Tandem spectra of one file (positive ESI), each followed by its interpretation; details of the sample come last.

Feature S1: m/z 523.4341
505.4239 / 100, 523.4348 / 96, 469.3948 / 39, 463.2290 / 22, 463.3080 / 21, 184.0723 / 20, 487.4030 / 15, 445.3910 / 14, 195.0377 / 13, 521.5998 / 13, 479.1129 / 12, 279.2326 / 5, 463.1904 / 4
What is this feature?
Best ion formula, uncertain: C32H59O5+. Elutes at 2.4 min.

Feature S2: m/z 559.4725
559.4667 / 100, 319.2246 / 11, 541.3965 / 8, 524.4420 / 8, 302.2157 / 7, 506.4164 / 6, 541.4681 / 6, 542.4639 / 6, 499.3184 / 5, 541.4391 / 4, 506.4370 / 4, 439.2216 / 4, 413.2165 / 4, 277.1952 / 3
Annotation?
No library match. No confident formula. Precursor loses H2O to 541.4681, H2O + NH3 to 524.4420. Elutes at 2.4 min.

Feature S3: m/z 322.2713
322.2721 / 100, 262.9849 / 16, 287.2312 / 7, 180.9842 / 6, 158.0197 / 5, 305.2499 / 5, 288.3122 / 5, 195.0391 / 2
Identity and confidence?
Composition C18H37NNaO2+; not identified further. Another ion of the same compound would help confirm this. Elutes at 2.4 min.

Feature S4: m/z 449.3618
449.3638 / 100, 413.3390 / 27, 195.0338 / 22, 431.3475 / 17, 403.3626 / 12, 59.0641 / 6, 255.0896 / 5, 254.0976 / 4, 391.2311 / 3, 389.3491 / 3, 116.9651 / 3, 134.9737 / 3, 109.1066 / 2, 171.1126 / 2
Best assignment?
Composition C28H49O4+; not identified further. Another ion of the same compound would help confirm this. Elutes at 2.4 min.

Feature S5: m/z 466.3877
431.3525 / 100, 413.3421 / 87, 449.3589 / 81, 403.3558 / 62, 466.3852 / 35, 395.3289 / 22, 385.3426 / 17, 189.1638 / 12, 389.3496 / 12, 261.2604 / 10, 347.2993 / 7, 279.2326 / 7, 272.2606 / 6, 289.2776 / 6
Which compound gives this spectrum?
Tentatively the lipid FA 28:4;O2 (C28H48O4, [M+NH4]+). (p = 0.57). Elutes at 2.4 min.
Peak formulas, by exact mass: 189.1638 C14H21+ | 261.2604 C19H33+ | 272.2606 C16H34NO2+ | 279.2326 C18H31O2+ | 395.3289 C28H43O+ | 403.3558 C27H47O2+ | 413.3421 C28H45O2+ | 431.3525 C28H47O3+ | 466.3852 precursor

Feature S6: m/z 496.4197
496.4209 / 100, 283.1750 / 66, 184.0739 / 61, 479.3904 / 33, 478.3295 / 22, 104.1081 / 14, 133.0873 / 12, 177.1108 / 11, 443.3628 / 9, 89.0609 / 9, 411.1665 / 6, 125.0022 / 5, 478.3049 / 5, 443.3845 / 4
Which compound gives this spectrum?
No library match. No confident formula. Fragments with one fitting formula: 104.1081 C5H14NO+, 89.0609 C4H9O2+. Commonly read as 104.1081 (choline), though other structures fit. Elutes at 2.4 min.

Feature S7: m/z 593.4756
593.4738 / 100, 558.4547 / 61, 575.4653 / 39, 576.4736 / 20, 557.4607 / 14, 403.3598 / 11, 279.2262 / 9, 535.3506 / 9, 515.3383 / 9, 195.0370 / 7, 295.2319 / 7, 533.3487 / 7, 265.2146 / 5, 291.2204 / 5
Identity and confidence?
Best ion formula, uncertain: C36H65O6+. A better scan would help confirm this. Elutes at 2.5 min.

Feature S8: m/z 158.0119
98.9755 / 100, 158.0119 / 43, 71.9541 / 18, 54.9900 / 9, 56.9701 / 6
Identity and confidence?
Reads as inorganic or metal-containing ion. (p = 0.80). Elutes at 2.5 min.

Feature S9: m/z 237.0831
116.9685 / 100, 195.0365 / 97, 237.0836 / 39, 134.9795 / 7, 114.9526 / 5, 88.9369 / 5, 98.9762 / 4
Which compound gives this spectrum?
Likely calcium adduct ion: CaC8H21O3S+. (p = 0.93). Elutes at 2.5 min.

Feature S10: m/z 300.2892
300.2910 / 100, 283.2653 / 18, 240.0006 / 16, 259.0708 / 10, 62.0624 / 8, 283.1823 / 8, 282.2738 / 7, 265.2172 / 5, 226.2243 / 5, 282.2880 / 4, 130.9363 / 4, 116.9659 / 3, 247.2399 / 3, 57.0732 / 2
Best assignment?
Composition C18H38NO2+; not identified further. Elutes at 2.5 min.

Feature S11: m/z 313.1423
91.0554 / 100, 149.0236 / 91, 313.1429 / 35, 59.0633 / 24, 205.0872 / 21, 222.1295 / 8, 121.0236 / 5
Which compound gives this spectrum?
Likely Benzyl butyl phthalate, CCCCOC(=O)c1ccccc1C(=O)OCc1ccccc1 or a close isomer (C19H20O4, [M+H]+). Likely class: Benzene and substituted derivatives. (p = 0.80). Elutes at 2.5 min.
Peak formulas, by exact mass: 91.0554 C7H7+ | 149.0236 C8H5O3+ | 205.0872 C12H13O3+ | 313.1429 precursor
Candidates for C19H20O4 [M+H]+, with the chance of each: Benzyl butyl phthalate, CCCCOC(=O)c1ccccc1C(=O)OCc1ccccc1: 0.46 | other: 0.54

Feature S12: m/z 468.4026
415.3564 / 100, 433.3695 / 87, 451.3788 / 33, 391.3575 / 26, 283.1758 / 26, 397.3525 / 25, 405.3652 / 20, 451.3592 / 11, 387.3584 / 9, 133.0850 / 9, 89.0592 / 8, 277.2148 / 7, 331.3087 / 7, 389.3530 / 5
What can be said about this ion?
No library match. Tentative formulas, best first: C28H54NO4+, score 0.80. If C28H54NO4+: peaks explained: 451.3788 C28H51O4+, 433.3695 C28H49O3+, 415.3564 C28H47O2+, 391.3575 C26H47O2+. Precursor loses NH3 to 451.3788, H2O + NH3 to 433.3695. Elutes at 2.5 min.

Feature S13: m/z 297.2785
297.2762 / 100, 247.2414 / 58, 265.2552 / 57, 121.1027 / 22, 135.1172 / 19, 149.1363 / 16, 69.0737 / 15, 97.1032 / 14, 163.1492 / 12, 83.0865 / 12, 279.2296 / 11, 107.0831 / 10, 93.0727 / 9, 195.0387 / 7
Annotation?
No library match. Tentative formulas, best first: C19H37O2+, score 0.76. If right, neutral C19H36O2, [M+H]+. If C19H37O2+: fragments: 265.2552 C18H33O+, 247.2414 C18H31+, 163.1492 C12H19+, 135.1172 C10H15+, 121.1027 C9H13+, 83.0865 C6H11+. Precursor loses CH4O to 265.2552. Elutes at 2.6 min.

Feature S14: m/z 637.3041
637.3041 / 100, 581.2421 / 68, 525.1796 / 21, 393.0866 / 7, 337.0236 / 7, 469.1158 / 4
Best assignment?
Best ion formula, uncertain: C33H51O8P2+. Another ion of the same compound would help confirm this. (p = 0.71). Elutes at 2.7 min.
Peak formulas, by exact mass: 393.0866 C15H23O8P2+ | 469.1158 C21H27O8P2+ | 525.1796 C25H35O8P2+ | 581.2421 C29H43O8P2+ | 637.3041 precursor

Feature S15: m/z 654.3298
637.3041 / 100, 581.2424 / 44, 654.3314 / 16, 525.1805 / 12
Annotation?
Best ion formula, uncertain: C33H54NO8P2+. (p = 0.51). Elutes at 2.8 min.
Peak formulas, by exact mass: 525.1805 C25H35O8P2+ | 581.2424 C29H43O8P2+ | 637.3041 C33H51O8P2+ | 654.3314 precursor
Candidates for C33H50O8P2 [M+NH4]+, with the chance of each: CC(C)(C)c1ccc(OP2(=O)OCC3(CO2)COP(=O)(Oc2ccc(C(C)(C)C)cc2C(C)(C)C)OC3)c(C(C)(C)C)c1: 0.38 | other: 0.62

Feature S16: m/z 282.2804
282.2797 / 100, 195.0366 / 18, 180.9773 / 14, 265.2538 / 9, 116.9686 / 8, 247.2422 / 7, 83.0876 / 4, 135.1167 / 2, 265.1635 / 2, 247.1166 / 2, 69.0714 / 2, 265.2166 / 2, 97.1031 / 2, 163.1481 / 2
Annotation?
Best ion formula, uncertain: C18H36NO+. Elutes at 2.9 min.

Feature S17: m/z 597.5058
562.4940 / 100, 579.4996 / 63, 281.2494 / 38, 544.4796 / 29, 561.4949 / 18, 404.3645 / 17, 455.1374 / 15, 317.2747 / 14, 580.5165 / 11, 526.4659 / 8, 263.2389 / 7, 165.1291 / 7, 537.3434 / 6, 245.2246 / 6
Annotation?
Best ion formula, uncertain: C36H69O6+. (p = 0.64). Elutes at 2.9 min.
Peak formulas, by exact mass: 165.1291 C11H17O+ | 263.2389 C18H31O+ | 281.2494 C18H33O2+ | 579.4996 C36H67O5+

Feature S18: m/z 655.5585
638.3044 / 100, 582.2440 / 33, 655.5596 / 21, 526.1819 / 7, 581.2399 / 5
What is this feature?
Composition C38H75N2O6+; not identified further. Another ion of the same compound would help confirm this. Some main peaks are unassigned, so the spectrum may be mixed. Elutes at 2.9 min.

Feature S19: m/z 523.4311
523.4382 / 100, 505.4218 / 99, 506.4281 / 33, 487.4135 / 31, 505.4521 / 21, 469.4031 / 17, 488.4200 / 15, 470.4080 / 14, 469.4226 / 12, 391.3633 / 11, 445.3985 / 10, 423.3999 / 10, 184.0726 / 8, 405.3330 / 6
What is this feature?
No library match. Tentative formulas, best first: C30H60NaO5+, score 0.12. Precursor loses H2O to 505.4218, 2 H2O to 487.4135, 3 H2O to 469.4031. Elutes at 3.0 min.

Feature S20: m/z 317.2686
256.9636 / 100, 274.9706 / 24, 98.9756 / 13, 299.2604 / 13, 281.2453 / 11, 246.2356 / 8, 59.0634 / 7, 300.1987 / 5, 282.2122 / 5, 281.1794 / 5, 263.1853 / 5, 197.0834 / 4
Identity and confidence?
Likely formula C18H36O4 ([M+H]+, ion C18H37O4+). Some main peaks are unassigned, so the spectrum may be mixed. Elutes at 3.0 min.

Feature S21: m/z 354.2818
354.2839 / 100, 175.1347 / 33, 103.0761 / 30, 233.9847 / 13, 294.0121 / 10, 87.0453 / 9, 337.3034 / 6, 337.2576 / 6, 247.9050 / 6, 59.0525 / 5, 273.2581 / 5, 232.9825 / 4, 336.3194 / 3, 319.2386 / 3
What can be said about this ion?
Likely formula C17H36O6 ([M+NH4]+, ion C17H40NO6+). A better scan would help confirm this. (p = 0.78). Elutes at 3.0 min.
Peak formulas, by exact mass: 87.0453 C4H7O2+ | 103.0761 C5H11O2+ | 175.1347 C9H19O3+ | 337.2576 C17H37O6+ | 354.2839 precursor
Candidates for C17H36O6 [M+NH4]+, with the chance of each: CCCCOCCOCCOCOCCOCCOCCCC: 0.15 | other: 0.85

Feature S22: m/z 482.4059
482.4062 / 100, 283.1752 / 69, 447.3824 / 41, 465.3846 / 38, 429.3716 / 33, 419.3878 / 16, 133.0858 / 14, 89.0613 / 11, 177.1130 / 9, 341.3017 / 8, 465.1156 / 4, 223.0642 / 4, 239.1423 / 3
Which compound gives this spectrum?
Composition C25H56NO7+; not identified further. A better scan would help confirm this. Elutes at 3.0 min.

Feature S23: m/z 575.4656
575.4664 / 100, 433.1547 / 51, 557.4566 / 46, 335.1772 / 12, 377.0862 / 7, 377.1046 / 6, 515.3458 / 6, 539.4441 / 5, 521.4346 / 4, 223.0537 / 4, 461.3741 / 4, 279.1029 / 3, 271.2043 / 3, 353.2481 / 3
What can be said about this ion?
Best ion formula, uncertain: C36H63O5+. A better scan would help confirm this. Elutes at 3.0 min.

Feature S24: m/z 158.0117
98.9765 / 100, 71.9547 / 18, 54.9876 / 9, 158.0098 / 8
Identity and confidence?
Reads as inorganic or metal-containing ion. (p = 0.80). Elutes at 3.1 min.

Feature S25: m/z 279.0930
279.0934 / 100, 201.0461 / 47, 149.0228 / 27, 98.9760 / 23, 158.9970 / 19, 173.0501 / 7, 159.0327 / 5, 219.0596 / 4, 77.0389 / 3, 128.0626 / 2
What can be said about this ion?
Triphenylphosphine oxide, O=P(c1ccccc1)(c1ccccc1)c1ccccc1 or a close isomer (C18H15OP, [M+H]+). Elutes at 3.1 min.

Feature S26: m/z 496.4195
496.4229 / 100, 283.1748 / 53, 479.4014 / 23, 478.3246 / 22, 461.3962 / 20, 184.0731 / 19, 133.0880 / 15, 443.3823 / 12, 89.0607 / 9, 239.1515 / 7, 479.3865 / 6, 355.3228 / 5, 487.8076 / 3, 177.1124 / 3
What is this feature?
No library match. No confident formula. Fragments with one fitting formula: 89.0607 C4H9O2+. Commonly read as 89.0607 (polyethylene glycol unit), though other structures fit. Elutes at 3.1 min.

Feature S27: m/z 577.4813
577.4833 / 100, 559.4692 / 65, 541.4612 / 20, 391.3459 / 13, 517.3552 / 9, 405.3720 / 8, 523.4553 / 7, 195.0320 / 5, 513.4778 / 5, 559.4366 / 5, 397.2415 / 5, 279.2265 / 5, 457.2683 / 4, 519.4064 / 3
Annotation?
Likely formula C36H64O5 ([M+H]+, ion C36H65O5+). (p = 0.78). Elutes at 3.1 min.
Peak formulas, by exact mass: 391.3459 C22H47O5+ | 405.3720 C27H49O2+ | 519.4064 C32H55O5+ | 523.4553 C36H59O2+ | 541.4612 C36H61O3+ | 559.4692 C36H63O4+ | 577.4833 precursor

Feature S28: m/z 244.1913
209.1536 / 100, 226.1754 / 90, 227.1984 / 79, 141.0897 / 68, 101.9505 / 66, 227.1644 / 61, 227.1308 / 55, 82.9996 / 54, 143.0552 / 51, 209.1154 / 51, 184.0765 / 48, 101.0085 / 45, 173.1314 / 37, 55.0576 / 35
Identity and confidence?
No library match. No confident formula. Elutes at 3.2 min.

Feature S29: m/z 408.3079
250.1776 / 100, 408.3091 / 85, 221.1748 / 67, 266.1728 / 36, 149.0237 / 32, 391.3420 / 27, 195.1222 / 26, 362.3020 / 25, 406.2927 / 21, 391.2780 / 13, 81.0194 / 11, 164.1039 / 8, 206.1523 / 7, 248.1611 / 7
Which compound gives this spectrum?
Composition C24H42NO4+; not identified further. A better scan would help confirm this. Elutes at 3.2 min.

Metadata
Organism or sample type: Homo sapiens
This injection: material: fasted plasma; clinical group: bipolar disorder (type I); method: positive mode QTOF
Title: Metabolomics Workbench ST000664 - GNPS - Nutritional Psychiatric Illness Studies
